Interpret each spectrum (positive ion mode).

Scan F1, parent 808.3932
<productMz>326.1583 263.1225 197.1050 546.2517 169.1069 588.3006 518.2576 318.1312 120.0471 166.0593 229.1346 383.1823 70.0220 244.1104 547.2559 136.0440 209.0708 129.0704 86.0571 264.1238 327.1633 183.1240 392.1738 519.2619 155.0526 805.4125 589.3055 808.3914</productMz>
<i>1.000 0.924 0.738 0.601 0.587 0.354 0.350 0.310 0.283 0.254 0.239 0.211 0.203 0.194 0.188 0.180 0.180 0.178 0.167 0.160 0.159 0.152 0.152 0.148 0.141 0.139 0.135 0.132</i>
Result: Unknown. RT 3.1 min.

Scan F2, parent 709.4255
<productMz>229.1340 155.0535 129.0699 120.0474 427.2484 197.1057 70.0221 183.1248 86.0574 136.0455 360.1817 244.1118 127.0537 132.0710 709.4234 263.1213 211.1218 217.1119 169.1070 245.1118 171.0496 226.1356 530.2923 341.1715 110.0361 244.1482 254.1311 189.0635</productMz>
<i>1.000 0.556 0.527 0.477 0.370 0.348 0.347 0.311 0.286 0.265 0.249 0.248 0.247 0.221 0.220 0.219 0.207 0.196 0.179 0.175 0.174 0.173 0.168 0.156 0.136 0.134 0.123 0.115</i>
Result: Fragments with one fitting formula: 127.0537 C10H7+. RT 3.1 min.

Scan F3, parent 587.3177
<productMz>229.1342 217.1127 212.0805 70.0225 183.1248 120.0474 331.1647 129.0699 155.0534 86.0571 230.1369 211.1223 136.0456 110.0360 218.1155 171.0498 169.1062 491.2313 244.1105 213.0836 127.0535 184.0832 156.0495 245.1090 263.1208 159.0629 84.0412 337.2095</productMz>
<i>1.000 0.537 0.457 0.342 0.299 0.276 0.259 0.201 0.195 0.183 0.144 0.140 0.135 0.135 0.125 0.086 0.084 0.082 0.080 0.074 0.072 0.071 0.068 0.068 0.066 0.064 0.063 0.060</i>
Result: Fragments with one fitting formula: 127.0535 C10H7+. RT 3.1 min.

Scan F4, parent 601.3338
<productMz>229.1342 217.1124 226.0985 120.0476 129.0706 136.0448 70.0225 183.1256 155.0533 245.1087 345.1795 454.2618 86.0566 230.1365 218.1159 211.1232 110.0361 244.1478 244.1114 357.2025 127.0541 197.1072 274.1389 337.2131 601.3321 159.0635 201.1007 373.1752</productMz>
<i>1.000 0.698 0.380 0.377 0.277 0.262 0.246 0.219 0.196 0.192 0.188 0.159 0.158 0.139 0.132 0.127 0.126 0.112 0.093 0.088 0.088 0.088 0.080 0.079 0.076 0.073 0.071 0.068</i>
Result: Fragments with one fitting formula: 127.0541 C10H7+. RT 3.2 min.

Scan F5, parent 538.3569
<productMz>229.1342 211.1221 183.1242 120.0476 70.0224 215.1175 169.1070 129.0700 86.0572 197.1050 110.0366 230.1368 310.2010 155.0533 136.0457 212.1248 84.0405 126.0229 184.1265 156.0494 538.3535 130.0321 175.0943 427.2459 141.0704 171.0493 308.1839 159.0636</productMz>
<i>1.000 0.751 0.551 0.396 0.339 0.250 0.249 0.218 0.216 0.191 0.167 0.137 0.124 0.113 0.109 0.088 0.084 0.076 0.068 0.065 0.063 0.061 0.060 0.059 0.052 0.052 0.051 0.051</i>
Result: Fragments with one fitting formula: 141.0704 C11H9+. RT 3.2 min.

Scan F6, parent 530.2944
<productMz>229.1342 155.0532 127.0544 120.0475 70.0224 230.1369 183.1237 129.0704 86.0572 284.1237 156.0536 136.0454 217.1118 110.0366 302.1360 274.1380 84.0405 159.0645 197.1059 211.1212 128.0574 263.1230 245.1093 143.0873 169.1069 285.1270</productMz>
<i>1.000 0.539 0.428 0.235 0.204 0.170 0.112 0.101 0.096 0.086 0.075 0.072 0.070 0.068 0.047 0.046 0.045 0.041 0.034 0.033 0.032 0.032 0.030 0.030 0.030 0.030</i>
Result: Fragments with one fitting formula: 127.0544 C10H7+. RT 3.2 min.

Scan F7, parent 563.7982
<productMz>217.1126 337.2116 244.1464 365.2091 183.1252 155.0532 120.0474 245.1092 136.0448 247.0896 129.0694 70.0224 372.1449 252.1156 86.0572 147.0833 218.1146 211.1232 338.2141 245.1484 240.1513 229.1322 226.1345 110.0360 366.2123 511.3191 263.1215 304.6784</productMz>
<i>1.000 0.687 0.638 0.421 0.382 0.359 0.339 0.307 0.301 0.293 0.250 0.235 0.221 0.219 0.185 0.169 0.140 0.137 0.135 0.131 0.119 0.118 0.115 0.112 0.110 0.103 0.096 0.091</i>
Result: No annotation. RT 3.2 min.

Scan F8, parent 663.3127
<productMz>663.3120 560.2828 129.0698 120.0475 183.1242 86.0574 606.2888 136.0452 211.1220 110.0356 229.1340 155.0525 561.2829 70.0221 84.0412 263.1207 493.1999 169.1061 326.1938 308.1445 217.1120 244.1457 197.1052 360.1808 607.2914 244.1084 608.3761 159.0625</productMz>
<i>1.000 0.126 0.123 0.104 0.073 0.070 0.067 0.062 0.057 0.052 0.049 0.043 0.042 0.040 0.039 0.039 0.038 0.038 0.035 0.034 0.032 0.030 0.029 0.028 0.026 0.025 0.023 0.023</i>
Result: Unknown. RT 3.2 min.

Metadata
Sample origin: Paenibacillus
Acquired on: impact HD
Time: 96 h
Medium: Nutrient Broth
Material: bacterial culture extract
Treatment: coffee extract
Study: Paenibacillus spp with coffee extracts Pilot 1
Keywords: Paenibacillus, Coffee
